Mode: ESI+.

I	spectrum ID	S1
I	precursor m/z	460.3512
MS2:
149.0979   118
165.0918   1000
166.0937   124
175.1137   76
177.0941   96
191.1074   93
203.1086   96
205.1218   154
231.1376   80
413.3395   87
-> Best ion formula, uncertain: C29H47O4+. What was isolated is the M+1 isotope of that ion. Confidence 0.87. tR 767 s.

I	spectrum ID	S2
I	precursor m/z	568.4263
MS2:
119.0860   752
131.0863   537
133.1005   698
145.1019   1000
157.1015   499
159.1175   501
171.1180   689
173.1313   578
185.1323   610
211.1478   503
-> Fragments with one fitting formula: 171.1180 C13H15+, 159.1175 C12H15+, 157.1015 C12H13+, 145.1019 C11H13+, 131.0863 C10H11+, 119.0860 C9H11+. Candidate ion formulas, none certain: C38H54N3O+ (92% of fragment height). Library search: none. tR 807 s.

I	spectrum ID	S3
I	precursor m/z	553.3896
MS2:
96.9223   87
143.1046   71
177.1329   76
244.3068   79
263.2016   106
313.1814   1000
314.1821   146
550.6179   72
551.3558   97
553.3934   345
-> [M+Na]+ of C33H54O5; a weak lead is vitamin e succinate, Cc1c(C)c2c(c(C)c1OC(=O)CCC(=O)O)CCC(C)(CCCC(C)CCCC(C)CCCC(C)C)O2 or something close to it. A better scan would help confirm this. Confidence 0.54. tR 863 s.
Chance of each structure for C33H54O5 [M+Na]+: vitamin e succinate, Cc1c(C)c2c(c(C)c1OC(=O)CCC(=O)O)CCC(C)(CCCC(C)CCCC(C)CCCC(C)C)O2: 0.54; CC(=O)Oc1c(C)c(C)c2c(c1C)CC(OC(C)=O)C(C)(CCCC(C)CCCC(C)CCCC(C)C)O2: 0.03; not listed: 0.43

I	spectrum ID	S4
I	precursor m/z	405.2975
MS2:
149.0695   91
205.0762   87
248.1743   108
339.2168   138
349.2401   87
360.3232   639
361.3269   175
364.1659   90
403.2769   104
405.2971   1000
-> No formula scored well. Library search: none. tR 758 s.

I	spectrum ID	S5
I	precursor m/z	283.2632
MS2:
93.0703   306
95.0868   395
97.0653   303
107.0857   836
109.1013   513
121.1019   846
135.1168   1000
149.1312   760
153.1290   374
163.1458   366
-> Likely formula C18H34O2 ([M+H]+, ion C18H35O2+). Confidence 0.90. tR 755 s.

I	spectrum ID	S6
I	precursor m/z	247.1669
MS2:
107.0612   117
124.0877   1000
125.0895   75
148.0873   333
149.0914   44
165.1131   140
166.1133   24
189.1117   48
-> Best ion formula, uncertain: C12H19N6+. Confidence 0.74. tR 972 s.

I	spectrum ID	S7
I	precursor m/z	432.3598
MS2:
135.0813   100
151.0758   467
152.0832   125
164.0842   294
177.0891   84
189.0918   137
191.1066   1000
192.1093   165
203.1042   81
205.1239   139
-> Fragments with one fitting formula: 135.0813 C9H11O+. No formula scored well. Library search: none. tR 813 s.

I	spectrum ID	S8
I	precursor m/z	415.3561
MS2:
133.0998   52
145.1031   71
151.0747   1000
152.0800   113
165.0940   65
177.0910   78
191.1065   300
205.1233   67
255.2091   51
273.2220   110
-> Best ion formula, uncertain: C28H47O2+. Confidence 0.87. tR 770 s.
Chance of each structure for C28H46O2 [M+H]+: CC(C)=CCCC(C)CCCC(C)CCCC1(C)CCc2cc(O)c(C)c(C)c2O1: 0.27; CC(C)=CCCC(C)CCCC(C)CCCC1(C)CCc2c(C)c(O)cc(C)c2O1: 0.13; not listed: 0.60

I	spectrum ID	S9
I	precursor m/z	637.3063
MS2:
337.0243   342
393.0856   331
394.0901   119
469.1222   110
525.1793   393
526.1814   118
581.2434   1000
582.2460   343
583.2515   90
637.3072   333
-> Neutral losses: C4H8 to 581.2434. Best ion formula, uncertain: C33H51O8P2+. Confidence 0.58. tR 736 s.
Chance of each structure for C33H50O8P2 [M+H]+: CC(C)(C)c1ccc(OP2(=O)OCC3(CO2)COP(=O)(Oc2ccc(C(C)(C)C)cc2C(C)(C)C)OC3)c(C(C)(C)C)c1: 0.47; not listed: 0.53

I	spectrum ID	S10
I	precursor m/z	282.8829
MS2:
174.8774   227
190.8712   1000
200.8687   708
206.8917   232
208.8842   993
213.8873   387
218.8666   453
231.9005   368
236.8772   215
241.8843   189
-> Reads as inorganic or metal-containing ion. Confidence 0.80. tR 991 s.

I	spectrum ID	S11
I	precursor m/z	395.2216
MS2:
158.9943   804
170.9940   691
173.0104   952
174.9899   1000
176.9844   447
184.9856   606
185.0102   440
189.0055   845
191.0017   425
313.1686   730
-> Reads as metal adduct ion. A better scan would help confirm this. Confidence 0.67. tR 749 s.

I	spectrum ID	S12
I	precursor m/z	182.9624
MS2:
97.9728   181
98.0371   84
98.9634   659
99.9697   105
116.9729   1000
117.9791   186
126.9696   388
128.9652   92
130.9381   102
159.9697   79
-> Reads as inorganic or metal-containing ion. A better scan would help confirm this. Confidence 0.78. tR 976 s.

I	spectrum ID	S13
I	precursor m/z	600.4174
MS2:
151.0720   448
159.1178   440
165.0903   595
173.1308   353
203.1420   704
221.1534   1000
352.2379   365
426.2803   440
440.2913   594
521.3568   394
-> Fragments with one fitting formula: 159.1178 C12H15+. No formula scored well. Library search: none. tR 765 s.

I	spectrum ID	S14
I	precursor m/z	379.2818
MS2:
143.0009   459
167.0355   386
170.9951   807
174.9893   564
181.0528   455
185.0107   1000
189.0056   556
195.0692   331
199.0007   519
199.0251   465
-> Best ion formula, uncertain: C23H39O4+. A better scan would help confirm this. Some main peaks are unassigned, so the spectrum may be mixed. tR 755 s.

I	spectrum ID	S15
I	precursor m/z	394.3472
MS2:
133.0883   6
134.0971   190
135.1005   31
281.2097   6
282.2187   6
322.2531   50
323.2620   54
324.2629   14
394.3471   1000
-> Fragment formulas: 322.2531 C23H32N+, 134.0971 C9H12N+. [M+H]+ of C28H43N, probably DODPA, CC(C)(C)CC(C)(C)c1ccc(Nc2ccc(C(C)(C)CC(C)(C)C)cc2)cc1. Class: Benzene and substituted derivatives. Confidence 0.71. tR 848 s.
Chance of each structure for C28H43N [M+H]+: DODPA, CC(C)(C)CC(C)(C)c1ccc(Nc2ccc(C(C)(C)CC(C)(C)C)cc2)cc1: 0.71; CCCCCC(C)(C)c1ccc(Nc2ccc(C(C)(C)CCCCC)cc2)cc1: 0.12; CCC(C)(C)C(C)(C)c1ccc(Nc2ccc(C(C)(C)C(C)(C)CC)cc2)cc1: 0.04; not listed: 0.13

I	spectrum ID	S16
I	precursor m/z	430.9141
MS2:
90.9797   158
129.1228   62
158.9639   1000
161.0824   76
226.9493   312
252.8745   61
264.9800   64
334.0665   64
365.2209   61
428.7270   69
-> Reads as inorganic or metal-containing ion. A better scan would help confirm this. Confidence 0.78. tR 973 s.

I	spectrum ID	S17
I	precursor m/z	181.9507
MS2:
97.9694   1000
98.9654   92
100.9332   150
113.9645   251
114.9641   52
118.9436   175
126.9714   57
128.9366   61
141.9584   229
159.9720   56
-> Reads as inorganic or metal-containing ion. Confidence 0.80. tR 993 s.

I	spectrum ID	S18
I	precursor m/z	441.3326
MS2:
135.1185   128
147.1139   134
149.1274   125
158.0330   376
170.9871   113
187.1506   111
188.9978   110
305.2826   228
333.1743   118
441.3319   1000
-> Fragments with one fitting formula: 149.1274 C6H17N2O2+. No formula scored well. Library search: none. tR 744 s.

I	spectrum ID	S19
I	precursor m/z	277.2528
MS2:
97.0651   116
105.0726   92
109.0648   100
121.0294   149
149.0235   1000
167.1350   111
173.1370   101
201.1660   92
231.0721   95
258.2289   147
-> Best ion formula, uncertain: C19H33O+. Some main peaks are unassigned, so the spectrum may be mixed. tR 726 s.

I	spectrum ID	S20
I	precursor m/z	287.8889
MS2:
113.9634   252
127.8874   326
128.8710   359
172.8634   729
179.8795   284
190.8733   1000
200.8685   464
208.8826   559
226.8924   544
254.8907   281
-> Reads as inorganic or metal-containing ion. A better scan would help confirm this. Confidence 0.75. tR 992 s.

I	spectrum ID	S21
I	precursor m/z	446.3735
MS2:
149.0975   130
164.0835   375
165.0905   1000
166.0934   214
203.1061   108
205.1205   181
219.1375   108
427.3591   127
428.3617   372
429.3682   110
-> Neutral losses: H2O to 428.3617. Best ion formula, uncertain: C29H49O3+. What was isolated is the M+1 isotope of that ion. Confidence 0.56. tR 787 s.

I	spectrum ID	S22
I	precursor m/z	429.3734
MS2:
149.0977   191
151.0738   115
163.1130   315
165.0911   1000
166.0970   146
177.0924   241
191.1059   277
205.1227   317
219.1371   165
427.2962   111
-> Assigned ions: 205.1227 C13H17O2+, 165.0911 C10H13O2+. Best ion formula, uncertain: C29H49O2+. Class: Prenol lipids. Confidence 0.69. tR 857 s.
Chance of each structure for C29H48O2 [M+H]+: CC(C)=CCCC(C)CCCC(C)CCCC1(C)CCc2c(C)c(O)c(C)c(C)c2O1: 0.38; C=C(C)C(CCC(C)CCCC(C)C)CCC1(C)CCc2c(C)c(O)c(C)c(C)c2O1: 0.04; Cc1c(C)c2c(c(C)c1O)CCC(C)(CCCC(C)CCCC(C)CCC1CC1C)O2: 0.04; not listed: 0.54

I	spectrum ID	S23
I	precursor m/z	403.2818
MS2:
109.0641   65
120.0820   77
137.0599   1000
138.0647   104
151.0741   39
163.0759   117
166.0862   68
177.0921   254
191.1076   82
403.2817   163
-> Fragments with one fitting formula: 120.0820 C8H10N+. Candidate ion formulas, none certain: C20H39N2O6+ (83% of fragment height). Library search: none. tR 744 s.

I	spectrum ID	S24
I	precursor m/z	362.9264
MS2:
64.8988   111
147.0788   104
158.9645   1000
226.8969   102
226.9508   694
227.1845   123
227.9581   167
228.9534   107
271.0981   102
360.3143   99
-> Best ion formula, uncertain: C11H6Cl3N4O2S+. Confidence 0.53. tR 970 s.

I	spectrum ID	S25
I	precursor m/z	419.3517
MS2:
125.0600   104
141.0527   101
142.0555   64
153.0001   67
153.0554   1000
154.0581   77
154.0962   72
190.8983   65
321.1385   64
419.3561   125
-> Best ion formula, uncertain: C27H47O3+. Confidence 0.87. tR 859 s.

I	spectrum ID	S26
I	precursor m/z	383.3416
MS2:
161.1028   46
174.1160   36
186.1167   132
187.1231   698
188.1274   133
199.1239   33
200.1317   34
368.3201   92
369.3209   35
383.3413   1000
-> Best ion formula, uncertain: C26H43N2+. Confidence 0.63. tR 907 s.

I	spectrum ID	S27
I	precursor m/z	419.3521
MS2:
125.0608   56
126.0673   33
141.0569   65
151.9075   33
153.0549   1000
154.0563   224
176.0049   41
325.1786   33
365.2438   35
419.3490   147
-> Best ion formula, uncertain: C27H47O3+. A better scan would help confirm this. Confidence 0.79. tR 856 s.

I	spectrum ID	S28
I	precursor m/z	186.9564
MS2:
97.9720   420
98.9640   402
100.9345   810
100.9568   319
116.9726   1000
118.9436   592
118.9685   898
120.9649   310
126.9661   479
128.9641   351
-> Reads as inorganic or metal-containing ion. A better scan would help confirm this. Confidence 0.78. tR 990 s.

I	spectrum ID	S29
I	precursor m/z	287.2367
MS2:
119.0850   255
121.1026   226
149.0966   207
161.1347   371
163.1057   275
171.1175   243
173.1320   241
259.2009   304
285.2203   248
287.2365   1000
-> Ion formula C20H31O+; adduct and structure open. Some main peaks are unassigned, so the spectrum may be mixed. tR 751 s.

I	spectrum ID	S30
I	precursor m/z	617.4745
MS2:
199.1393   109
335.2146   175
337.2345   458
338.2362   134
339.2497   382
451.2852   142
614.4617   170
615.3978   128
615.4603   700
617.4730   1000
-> Best ion formula, uncertain: C36H66NaO6+. A better scan would help confirm this. tR 797 s.

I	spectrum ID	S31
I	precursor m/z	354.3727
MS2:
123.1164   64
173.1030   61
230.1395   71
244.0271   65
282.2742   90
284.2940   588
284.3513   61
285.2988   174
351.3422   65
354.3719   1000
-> Fragment formulas: 284.2940 C18H38NO+, 123.1164 C9H15+. Likely formula C23H47NO ([M+H]+, ion C23H48NO+). Confidence 0.74. tR 832 s.

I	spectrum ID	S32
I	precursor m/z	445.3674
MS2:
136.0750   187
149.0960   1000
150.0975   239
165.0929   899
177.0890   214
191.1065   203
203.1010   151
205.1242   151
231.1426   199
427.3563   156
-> Neutral losses: H2O to 427.3563. Peaks explained: 191.1065 C12H15O2+, 149.0960 C10H13O+. Best ion formula, uncertain: C29H49O3+. Some main peaks are unassigned, so the spectrum may be mixed. tR 731 s.

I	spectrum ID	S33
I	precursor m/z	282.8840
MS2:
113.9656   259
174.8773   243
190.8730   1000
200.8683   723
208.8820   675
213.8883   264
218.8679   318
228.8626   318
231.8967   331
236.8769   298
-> Reads as inorganic or metal-containing ion. Confidence 0.80. tR 989 s.

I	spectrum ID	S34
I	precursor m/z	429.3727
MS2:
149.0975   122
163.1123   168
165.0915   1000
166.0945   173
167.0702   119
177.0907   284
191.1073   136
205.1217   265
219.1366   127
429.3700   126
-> Likely formula C29H48O2 ([M+H]+, ion C29H49O2+). Class: Prenol lipids. Confidence 0.71. tR 867 s.
Chance of each structure for C29H48O2 [M+H]+: C=C(C)CCCC(C)CCCC(C)CCCC1(C)CCc2c(C)c(O)c(C)c(C)c2O1: 0.30; C=C(C)C(CCC(C)CCCC(C)C)CCC1(C)CCc2c(C)c(O)c(C)c(C)c2O1: 0.03; not listed: 0.67

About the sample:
Species: Homo sapiens
Mass spectrometer: maXis
Study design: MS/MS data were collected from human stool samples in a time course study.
Method: maXis instrument, MS/MS
Material: stool
Dataset: Human Stool Study from Human Stool
Repository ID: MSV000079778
